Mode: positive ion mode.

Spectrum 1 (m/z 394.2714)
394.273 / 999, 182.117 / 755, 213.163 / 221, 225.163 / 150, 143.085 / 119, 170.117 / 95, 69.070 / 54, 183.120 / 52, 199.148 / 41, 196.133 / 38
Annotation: Fragment formulas: 225.163 C17H21+, 213.163 C16H21+, 182.117 C10H16NO2+. Ion formula probably C26H36NO2+. (p = 0.64). Observed at 515 s.

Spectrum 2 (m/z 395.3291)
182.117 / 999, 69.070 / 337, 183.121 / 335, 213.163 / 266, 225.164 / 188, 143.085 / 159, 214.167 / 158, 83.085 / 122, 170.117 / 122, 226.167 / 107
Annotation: The ion is C28H43O+. Observed at 517 s.

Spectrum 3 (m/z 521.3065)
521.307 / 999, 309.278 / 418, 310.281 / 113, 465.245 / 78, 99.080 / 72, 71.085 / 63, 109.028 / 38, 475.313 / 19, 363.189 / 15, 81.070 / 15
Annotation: Losses from the precursor: C4H8 to 465.245. Ion formula probably C27H46NaO8+. Another ion of the same compound would help confirm this. (p = 0.59). Observed at 515 s.

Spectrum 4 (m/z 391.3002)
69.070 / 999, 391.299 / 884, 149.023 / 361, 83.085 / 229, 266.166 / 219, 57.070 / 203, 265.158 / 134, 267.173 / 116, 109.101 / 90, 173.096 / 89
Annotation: Small ions: 83.085 C6H11+, 69.070 C5H9+, 57.070 C4H9+. Observed at 512 s.

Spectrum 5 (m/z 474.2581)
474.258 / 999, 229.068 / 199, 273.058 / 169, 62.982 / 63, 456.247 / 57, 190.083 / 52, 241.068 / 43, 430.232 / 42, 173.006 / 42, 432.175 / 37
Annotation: Losses from the precursor: H2O to 456.247. Observed at 513 s.

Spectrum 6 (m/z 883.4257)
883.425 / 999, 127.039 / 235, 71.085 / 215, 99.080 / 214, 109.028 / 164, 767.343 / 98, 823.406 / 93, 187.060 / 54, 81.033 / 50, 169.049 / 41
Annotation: Losses from the precursor: C2H4O2 to 823.406. Fragment formulas: 823.406 C40H64NaO16+, 767.343 C36H56NaO16+, 127.039 C6H7O3+, 109.028 C6H5O2+, 99.080 C6H11O+, 71.085 C5H11+. C42H68NaO18+; most likely C42H68O18 as [M+Na]+. No structure assigned. (p = 0.78). Observed at 512 s.

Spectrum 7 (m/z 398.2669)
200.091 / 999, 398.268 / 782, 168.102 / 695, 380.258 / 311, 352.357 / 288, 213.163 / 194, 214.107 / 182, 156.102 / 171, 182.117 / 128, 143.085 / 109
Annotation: Fragments: 380.258 C25H34NO2+, 168.102 C9H14NO2+. Ion formula probably C25H36NO3+. (p = 0.59). Observed at 512 s.
Possible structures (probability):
- CC1CC(C)C2C(C=CC(C3(C)OC3C)C2C(=O)C2=C(O)C(C(C)C)N(C)C2=O)C1 as [M+H-H2O]+ (0.14)
- CC=C(C)C1C(C)=CC2C=CCC(C)C2C1C(O)=C1C(=O)C(C(C)C)N(C)C1=O as [M+H]+ (in silico) (0.04)
- something else (0.82)

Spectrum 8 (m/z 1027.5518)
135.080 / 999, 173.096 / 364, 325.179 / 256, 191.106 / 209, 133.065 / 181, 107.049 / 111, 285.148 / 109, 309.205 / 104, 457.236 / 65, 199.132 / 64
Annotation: Assigned ions: 325.179 C21H25O3+, 191.106 C12H15O2+, 173.096 C12H13O+, 135.080 C9H11O+, 133.065 C9H9O+, 107.049 C7H7O+. Ion formula probably C63H79O12+. (p = 0.52). Observed at 515 s.

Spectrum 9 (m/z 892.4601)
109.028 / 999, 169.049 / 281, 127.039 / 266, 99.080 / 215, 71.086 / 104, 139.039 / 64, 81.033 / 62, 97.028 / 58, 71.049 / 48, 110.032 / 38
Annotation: Small ions: 169.049 C8H9O4+, 127.039 C6H7O3+, 109.028 C6H5O2+. Observed at 516 s.

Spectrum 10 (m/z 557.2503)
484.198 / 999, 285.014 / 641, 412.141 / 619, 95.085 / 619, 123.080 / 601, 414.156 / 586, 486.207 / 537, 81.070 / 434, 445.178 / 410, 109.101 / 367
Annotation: Small ions: 123.080 C8H11O+, 95.085 C7H11+, 81.070 C6H9+. Observed at 518 s.

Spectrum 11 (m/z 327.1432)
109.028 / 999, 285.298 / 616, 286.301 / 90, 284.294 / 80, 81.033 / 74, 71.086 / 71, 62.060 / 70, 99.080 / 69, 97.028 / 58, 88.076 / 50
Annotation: Ion formula probably C16H23O7+. This scan alone may not settle the call. (p = 0.71). Observed at 517 s.

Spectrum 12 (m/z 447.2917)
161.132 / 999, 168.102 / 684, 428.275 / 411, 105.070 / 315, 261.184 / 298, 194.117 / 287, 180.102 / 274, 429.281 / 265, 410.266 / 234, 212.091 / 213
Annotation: Losses from the precursor: H2O to 429.281. Ion formula probably C26H40NO5+. What was isolated is the M+1 isotope of that ion. (p = 0.76). Observed at 514 s.

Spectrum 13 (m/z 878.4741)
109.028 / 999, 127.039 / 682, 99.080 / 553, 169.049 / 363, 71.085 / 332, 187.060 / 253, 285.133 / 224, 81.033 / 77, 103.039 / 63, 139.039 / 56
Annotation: Fragment formulas: 187.060 C8H11O5+, 169.049 C8H9O4+, 127.039 C6H7O3+, 109.028 C6H5O2+, 99.080 C6H11O+, 71.085 C5H11+. C42H72NO18+; most likely C42H68O18 as [M+NH4]+. No structure assigned. (p = 0.82). Observed at 513 s.

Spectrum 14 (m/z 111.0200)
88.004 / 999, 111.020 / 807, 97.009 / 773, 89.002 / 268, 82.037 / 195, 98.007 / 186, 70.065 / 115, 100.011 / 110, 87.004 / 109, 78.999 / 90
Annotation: Unassigned. Observed at 516 s.

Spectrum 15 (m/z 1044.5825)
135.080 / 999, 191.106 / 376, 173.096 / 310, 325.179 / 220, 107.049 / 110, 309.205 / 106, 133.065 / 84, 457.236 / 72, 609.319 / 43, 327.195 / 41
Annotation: Peaks explained: 325.179 C21H25O3+, 309.205 C18H29O4+, 191.106 C12H15O2+, 173.096 C12H13O+, 135.080 C9H11O+, 107.049 C7H7O+. C63H82NO12+; most likely C63H78O12 as [M+NH4]+. No structure assigned. (p = 0.77). Observed at 514 s.

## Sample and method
Organism: Alternaria
Acquired on: Q Exactive
Material: fungal culture extract
Time: 3 weeks
Extract: ethyl acetate
Method: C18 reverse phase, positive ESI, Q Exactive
Dataset: Chemical and Genetic Fungal Diversity
